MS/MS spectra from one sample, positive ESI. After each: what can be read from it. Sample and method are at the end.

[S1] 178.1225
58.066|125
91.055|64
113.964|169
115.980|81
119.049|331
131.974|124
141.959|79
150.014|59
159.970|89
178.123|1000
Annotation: Ion formula C11H16NO+; adduct and structure open. RT 249 s.

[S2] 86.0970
58.066|198 [C3H8N+ loss of C2H4]
67.055|25
69.071|271 [C5H9+ loss of NH3]
71.074|89
86.097|1000 [C5H12N+ (precursor)]
Annotation: Likely formula C5H11N ([M+H]+, ion C5H12N+). RT 249 s.
Structure candidates for C5H11N [M+H]+, most likely first: 2-ethyl-3-methylaziridine, CCC1NC1C, p=0.18; 2-ethyl-2-methylaziridine, CCC1(C)CN1, p=0.13; Piperidine, C1CCNCC1, p=0.12; 3-methylbut-3-en-2-amine, C=C(C)C(C)N, p=0.09; 3-methylbut-1-en-1-amine, CC(C)C=CN, p=0.08; none of these, p=0.40

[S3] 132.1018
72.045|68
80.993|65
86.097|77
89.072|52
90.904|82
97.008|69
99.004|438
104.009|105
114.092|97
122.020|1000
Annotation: Ion formula C6H14NO2+; adduct and structure open. Much of the strong signal is not assigned to this ion. RT 250 s.

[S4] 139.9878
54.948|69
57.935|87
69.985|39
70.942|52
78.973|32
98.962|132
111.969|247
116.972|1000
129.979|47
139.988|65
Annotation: Likely inorganic or metal-containing ion. RT 251 s.

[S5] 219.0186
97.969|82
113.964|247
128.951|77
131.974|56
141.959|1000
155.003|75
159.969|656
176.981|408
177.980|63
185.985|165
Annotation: Likely inorganic or metal-containing ion. RT 251 s.

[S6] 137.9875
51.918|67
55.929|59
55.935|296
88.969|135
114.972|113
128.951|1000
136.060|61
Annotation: Likely inorganic or metal-containing ion. RT 249 s.

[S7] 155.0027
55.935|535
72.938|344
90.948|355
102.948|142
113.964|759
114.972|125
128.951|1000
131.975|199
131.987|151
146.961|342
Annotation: Likely inorganic or metal-containing ion. RT 253 s.

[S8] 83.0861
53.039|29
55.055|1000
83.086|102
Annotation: Neutral losses: C2H4 to 55.055. By mass alone: 55.055 C4H7+. No confident formula. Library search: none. RT 252 s.

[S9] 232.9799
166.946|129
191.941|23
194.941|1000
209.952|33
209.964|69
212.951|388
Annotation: Likely inorganic or metal-containing ion. RT 249 s.

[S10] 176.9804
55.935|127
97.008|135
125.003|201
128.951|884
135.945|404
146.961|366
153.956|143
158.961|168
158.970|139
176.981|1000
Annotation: Likely inorganic or metal-containing ion. RT 251 s.

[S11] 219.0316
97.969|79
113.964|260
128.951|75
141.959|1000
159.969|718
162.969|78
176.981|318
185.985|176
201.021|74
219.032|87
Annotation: Likely inorganic or metal-containing ion. RT 250 s.

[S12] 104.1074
56.966|83
58.066|198 [C3H8N+ loss of C2H6O]
58.895|40
60.958|122
69.071|225 [C5H9+ loss of H2O + NH3]
72.010|64
81.015|63
84.960|40
86.097|1000 [C5H12N+ loss of H2O]
104.107|434 [C5H14NO+ (precursor)]
Annotation: Best ion formula, uncertain: C5H14NO+. RT 249 s.

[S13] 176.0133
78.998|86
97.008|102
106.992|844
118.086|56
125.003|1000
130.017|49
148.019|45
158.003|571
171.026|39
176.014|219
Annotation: Neutral losses: H2O to 158.003. No confident formula. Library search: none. RT 250 s.

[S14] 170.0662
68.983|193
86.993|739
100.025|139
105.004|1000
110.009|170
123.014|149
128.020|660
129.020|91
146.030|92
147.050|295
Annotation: Reads as magnesium adduct ion (MgC6H12NO3+). RT 251 s.

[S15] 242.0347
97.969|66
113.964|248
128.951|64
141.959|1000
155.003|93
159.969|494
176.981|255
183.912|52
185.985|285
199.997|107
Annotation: Likely inorganic or metal-containing ion. RT 250 s.

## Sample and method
Mass spectrometer: Q Exactive
Run type: blank
Method: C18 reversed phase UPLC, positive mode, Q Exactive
Title: Massive Cotton pos gutcontent faeces
